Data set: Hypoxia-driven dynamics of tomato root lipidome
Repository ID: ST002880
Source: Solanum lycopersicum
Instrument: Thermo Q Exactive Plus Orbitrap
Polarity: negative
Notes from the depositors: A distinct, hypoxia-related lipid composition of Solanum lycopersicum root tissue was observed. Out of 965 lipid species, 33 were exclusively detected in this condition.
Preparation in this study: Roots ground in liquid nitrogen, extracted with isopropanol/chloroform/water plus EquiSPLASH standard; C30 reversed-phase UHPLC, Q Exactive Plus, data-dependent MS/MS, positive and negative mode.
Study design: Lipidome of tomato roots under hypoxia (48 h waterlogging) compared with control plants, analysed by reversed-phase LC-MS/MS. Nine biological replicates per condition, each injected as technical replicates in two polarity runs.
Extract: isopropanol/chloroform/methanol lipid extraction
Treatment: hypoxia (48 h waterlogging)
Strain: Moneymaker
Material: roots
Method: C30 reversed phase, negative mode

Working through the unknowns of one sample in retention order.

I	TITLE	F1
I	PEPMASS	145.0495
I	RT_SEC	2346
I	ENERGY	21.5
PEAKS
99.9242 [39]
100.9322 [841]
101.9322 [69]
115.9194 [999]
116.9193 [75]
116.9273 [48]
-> Likely inorganic or metal-containing ion. The spectrum may be mixed.

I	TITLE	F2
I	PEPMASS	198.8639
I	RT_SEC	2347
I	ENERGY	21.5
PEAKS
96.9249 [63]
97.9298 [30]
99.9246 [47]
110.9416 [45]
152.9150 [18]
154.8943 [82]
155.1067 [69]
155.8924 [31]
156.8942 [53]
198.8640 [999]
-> Likely inorganic or metal-containing ion. The spectrum may be mixed.

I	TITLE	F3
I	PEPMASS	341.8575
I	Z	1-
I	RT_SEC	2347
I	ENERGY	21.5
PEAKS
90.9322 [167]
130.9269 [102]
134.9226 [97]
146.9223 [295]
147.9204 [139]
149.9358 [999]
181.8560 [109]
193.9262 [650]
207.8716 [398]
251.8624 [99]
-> Likely inorganic or metal-containing ion.

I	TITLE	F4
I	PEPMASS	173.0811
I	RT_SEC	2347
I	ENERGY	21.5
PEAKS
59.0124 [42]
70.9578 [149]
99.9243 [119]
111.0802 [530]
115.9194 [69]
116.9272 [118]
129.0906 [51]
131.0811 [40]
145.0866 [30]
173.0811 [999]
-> Likely inorganic or metal-containing ion. This scan alone may not settle the call.

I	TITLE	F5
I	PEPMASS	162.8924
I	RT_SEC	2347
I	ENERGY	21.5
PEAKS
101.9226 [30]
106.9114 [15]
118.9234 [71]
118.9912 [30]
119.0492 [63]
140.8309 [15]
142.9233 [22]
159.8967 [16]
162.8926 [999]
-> Likely inorganic or metal-containing ion. This scan alone may not settle the call.

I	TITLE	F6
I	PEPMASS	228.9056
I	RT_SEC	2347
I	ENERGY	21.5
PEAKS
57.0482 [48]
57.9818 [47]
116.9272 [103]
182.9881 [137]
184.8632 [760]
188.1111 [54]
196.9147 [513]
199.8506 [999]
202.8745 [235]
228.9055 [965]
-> Likely inorganic or metal-containing ion. The spectrum may be mixed.

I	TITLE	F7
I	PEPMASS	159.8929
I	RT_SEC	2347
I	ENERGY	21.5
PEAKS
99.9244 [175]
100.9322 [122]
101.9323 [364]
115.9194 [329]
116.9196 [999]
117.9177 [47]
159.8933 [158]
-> Likely inorganic or metal-containing ion. The spectrum may be mixed.

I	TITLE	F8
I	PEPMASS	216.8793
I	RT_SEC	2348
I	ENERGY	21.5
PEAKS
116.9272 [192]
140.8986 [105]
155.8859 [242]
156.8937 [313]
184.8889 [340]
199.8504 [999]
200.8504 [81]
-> Likely inorganic or metal-containing ion. The spectrum may be mixed.

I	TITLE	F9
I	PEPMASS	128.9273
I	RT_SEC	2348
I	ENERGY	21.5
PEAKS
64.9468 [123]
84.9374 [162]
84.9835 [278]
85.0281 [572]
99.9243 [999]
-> Likely inorganic or metal-containing ion. The spectrum may be mixed.

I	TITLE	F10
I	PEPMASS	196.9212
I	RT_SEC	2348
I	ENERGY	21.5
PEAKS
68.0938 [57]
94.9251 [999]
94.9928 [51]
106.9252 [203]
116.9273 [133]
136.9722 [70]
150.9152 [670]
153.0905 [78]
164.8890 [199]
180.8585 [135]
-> Likely inorganic or metal-containing ion.

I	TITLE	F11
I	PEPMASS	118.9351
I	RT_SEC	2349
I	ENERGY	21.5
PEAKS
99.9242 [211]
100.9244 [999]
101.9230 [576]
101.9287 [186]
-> Likely inorganic or metal-containing ion. This scan alone may not settle the call. The spectrum may be mixed.

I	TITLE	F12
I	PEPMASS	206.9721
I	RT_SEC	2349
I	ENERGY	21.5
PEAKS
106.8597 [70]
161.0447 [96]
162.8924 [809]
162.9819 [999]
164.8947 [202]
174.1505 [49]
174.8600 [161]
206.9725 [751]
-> Likely inorganic or metal-containing ion. The spectrum may be mixed.

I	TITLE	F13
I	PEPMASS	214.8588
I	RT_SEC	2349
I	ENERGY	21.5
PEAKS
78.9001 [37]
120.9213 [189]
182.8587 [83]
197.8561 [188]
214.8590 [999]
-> Likely inorganic or metal-containing ion. The spectrum may be mixed.

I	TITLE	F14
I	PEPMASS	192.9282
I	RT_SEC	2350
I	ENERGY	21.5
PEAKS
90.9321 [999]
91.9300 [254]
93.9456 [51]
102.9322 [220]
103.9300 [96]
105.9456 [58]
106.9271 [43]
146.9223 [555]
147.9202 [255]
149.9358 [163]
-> Likely inorganic or metal-containing ion.

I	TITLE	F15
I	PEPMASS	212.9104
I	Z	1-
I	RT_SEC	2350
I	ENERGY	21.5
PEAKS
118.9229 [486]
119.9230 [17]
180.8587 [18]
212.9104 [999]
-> Likely inorganic or metal-containing ion.

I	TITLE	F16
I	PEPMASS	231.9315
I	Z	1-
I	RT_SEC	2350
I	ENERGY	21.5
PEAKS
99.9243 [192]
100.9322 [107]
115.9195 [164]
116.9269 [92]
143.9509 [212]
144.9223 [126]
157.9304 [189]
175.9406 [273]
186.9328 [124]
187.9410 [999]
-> Likely inorganic or metal-containing ion.

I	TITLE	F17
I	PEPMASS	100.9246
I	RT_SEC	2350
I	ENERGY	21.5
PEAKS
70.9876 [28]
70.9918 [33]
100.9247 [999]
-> Likely inorganic or metal-containing ion. This scan alone may not settle the call. The spectrum may be mixed.

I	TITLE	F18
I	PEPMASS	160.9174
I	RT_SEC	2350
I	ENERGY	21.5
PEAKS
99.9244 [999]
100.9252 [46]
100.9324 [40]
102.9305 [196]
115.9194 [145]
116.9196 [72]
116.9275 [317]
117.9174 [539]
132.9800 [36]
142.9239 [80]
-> Likely inorganic or metal-containing ion. The spectrum may be mixed.

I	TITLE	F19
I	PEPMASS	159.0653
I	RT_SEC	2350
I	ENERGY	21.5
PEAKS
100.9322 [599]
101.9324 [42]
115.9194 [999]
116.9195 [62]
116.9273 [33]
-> Likely inorganic or metal-containing ion. The spectrum may be mixed.

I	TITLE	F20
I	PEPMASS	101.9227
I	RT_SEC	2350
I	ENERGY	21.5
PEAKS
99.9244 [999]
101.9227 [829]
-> Likely inorganic or metal-containing ion. This scan alone may not settle the call. The spectrum may be mixed.

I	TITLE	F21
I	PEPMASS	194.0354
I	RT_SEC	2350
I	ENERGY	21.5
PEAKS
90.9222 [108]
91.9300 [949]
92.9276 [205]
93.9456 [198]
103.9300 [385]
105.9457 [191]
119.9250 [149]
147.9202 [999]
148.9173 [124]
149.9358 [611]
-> Likely inorganic or metal-containing ion. The spectrum may be mixed.

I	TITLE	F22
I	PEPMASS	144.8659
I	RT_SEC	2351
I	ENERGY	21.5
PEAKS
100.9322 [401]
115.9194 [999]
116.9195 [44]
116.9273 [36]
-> Likely inorganic or metal-containing ion. The spectrum may be mixed.

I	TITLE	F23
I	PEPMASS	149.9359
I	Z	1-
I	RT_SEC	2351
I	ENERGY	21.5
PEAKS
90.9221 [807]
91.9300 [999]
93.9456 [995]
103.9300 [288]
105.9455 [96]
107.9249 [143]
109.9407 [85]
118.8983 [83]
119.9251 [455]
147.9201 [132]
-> Likely inorganic or metal-containing ion.

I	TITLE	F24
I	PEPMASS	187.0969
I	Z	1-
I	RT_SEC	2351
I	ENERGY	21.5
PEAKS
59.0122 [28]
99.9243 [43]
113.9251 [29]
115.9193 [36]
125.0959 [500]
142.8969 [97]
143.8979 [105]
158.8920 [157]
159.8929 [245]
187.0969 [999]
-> Likely inorganic or metal-containing ion. This scan alone may not settle the call.

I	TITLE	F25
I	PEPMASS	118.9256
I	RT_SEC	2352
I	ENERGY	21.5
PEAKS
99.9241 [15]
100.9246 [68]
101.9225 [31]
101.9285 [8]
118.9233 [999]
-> Likely inorganic or metal-containing ion.

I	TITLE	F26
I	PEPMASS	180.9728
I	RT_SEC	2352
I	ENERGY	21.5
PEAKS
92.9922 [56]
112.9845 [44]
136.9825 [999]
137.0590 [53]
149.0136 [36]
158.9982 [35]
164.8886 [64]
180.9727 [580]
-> Likely inorganic or metal-containing ion.

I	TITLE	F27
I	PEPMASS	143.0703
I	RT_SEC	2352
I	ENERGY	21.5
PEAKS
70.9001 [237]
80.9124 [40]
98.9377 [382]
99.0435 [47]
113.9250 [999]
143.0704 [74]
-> Likely inorganic or metal-containing ion. The spectrum may be mixed.

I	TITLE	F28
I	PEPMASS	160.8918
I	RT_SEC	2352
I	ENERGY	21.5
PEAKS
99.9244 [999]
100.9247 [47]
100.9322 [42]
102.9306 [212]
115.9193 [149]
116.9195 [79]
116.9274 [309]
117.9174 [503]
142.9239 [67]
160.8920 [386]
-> Likely inorganic or metal-containing ion. The spectrum may be mixed.

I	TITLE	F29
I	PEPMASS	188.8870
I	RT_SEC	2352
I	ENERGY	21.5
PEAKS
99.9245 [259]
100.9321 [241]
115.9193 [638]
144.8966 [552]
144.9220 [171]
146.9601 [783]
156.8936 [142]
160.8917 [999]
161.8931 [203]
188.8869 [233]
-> Likely inorganic or metal-containing ion.

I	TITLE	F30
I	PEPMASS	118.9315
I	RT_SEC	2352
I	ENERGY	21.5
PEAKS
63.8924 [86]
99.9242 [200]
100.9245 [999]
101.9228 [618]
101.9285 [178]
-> Likely inorganic or metal-containing ion. The spectrum may be mixed.
